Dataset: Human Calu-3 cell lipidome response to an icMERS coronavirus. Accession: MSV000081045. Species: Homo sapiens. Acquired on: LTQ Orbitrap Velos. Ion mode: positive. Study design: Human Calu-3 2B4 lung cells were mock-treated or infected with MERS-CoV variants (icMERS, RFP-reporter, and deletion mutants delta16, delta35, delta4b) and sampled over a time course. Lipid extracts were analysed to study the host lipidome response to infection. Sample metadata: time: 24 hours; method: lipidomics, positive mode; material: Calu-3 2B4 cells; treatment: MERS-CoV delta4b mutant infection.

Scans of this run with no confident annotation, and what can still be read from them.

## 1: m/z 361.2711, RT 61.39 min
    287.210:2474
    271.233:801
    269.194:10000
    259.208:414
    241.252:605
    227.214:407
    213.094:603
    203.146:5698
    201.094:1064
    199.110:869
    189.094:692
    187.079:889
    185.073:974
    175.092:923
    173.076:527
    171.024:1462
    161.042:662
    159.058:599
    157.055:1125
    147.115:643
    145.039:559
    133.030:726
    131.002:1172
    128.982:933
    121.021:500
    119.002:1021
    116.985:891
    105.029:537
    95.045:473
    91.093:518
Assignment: Best ion formula, uncertain: C23H37O3+. Much of the strong signal is not assigned to this ion.

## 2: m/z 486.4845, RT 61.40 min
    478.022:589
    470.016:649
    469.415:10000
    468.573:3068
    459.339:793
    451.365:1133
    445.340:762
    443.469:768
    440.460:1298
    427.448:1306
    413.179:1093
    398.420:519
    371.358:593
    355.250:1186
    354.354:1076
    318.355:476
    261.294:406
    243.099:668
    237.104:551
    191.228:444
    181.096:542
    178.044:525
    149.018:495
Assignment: Best ion formula, uncertain: C30H64NO3+. A better scan would help confirm this.

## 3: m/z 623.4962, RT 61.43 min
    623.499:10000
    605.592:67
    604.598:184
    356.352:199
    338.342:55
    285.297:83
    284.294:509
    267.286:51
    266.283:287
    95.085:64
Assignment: Best ion formula, uncertain: C39H68NaO4+. Another ion of the same compound would help confirm this.

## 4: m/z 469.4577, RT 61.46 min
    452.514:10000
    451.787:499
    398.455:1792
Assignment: Best ion formula, uncertain: C30H61O3+. A better scan would help confirm this. Much of the strong signal is not assigned to this ion.

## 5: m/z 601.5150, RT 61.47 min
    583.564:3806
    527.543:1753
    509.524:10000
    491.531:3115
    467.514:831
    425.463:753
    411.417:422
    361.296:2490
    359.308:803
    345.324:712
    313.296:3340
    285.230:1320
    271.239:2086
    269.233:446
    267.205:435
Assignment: Best ion formula, uncertain: C39H69O4+. Much of the strong signal is not assigned to this ion.

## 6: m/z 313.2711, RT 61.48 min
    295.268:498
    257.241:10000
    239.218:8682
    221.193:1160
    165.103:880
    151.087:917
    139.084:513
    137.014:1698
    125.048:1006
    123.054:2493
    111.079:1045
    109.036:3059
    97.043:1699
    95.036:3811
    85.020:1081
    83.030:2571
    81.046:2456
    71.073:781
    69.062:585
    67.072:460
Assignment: The ion is C19H37O3+. A better scan would help confirm this. Much of the strong signal is not assigned to this ion.

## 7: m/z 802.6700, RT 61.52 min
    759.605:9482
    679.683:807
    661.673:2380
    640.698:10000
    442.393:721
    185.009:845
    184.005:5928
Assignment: The ion is C46H92NO9+. A better scan would help confirm this.

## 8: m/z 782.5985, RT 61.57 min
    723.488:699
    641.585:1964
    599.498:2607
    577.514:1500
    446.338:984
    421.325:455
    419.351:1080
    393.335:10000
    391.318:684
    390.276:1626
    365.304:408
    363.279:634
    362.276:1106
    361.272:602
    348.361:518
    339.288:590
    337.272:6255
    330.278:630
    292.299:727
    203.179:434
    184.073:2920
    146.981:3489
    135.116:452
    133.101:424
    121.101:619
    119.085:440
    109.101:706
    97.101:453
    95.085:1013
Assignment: Best ion formula, uncertain: C45H85NO7P+. Class: Glycerophospholipids. A better scan would help confirm this.
Peak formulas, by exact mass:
- 95.085 C7H11+
- 97.101 C7H13+
- 109.101 C8H13+
- 119.085 C9H11+
- 121.101 C9H13+
- 133.101 C10H13+
- 135.116 C10H15+
- 184.073 C5H15NO4P+
- 203.179 C15H23+
- 292.299 C20H38N+
- 330.278 C22H36NO+
- 337.272 C21H37O3+
- 339.288 C21H39O3+
- 348.361 C24H46N+
- 361.272 C23H37O3+
- 365.304 C23H41O3+
- 390.276 C20H41NO4P+
- 391.318 C25H43O3+
- 393.335 C25H45O3+
- 419.351 C27H47O3+
- 446.338 C24H49NO4P+
- 641.585 C43H77O3+

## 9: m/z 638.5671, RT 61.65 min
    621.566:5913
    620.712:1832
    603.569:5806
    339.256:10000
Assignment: The ion is C39H76NO5+. A better scan would help confirm this.

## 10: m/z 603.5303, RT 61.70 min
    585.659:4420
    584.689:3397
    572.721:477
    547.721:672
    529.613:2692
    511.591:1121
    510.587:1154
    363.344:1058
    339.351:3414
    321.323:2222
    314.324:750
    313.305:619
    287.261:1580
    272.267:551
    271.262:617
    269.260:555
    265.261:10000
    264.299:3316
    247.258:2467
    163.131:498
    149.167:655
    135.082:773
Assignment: The ion is C39H71O4+. A better scan would help confirm this.

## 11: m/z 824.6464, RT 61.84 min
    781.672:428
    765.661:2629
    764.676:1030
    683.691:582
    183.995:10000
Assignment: Best ion formula, uncertain: C48H91NO7P+. A better scan would help confirm this.

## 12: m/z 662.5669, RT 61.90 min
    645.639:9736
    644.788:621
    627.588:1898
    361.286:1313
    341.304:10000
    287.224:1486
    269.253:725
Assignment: Likely formula C41H72O5 ([M+NH4]+, ion C41H76NO5+).

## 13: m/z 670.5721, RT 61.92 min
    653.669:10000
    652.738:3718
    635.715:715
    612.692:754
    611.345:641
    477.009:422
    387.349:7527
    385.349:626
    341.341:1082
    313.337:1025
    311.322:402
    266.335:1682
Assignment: Best ion formula, uncertain: C43H76NO4+. Another ion of the same compound would help confirm this.

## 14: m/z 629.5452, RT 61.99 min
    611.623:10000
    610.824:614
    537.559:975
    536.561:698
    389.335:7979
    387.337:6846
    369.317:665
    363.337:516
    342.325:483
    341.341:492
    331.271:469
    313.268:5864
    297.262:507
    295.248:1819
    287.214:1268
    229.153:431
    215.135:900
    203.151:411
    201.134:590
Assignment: Best ion formula, uncertain: C41H73O4+. Much of the strong signal is not assigned to this ion.

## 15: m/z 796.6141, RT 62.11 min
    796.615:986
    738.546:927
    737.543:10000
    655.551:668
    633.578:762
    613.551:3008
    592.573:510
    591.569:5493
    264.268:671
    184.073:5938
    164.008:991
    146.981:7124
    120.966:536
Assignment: Best ion formula, uncertain: C44H88NNaO7P+. Class: Glycerophospholipids.
Peak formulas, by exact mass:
- 146.981 C2H5NaO4P+
- 164.008 C2H8NNaO4P+
- 264.268 C18H34N+
- 591.569 C39H75O3+
- 737.543 C41H79NaO7P+ (C3H9N lost)
- 796.615 C44H88NNaO7P+ (precursor)

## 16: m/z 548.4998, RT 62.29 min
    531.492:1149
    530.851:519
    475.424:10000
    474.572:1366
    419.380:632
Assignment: The ion is C35H66NO3+. A better scan would help confirm this. Much of the strong signal is not assigned to this ion.
